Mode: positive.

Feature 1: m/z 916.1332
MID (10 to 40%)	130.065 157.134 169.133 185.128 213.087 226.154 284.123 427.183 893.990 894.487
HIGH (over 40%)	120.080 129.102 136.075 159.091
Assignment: Low-mass fragments fit 157.134 C8H17N2O+, 130.065 C9H8N+. Possible markers: 130.065 (indole methylene). It comes off at 7.0 min.

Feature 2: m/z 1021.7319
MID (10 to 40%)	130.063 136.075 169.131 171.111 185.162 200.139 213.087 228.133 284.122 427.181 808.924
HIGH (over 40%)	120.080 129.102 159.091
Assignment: Unassigned. It comes off at 7.0 min.

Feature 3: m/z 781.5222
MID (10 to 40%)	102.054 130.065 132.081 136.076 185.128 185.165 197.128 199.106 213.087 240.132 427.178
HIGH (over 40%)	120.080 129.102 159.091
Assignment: Low-mass fragments fit 132.081 C9H10N+, 130.065 C9H8N+, 102.054 C4H8NO2+. Possible markers: 130.065 (indole methylene). It comes off at 7.0 min.

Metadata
Species: Homo sapiens
Mass spectrometer: maXis
Material: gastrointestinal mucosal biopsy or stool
Method: aqueous extract, maXis
Data set: Human dataset
Tags: Human, Gastrointestinal tract
Accession: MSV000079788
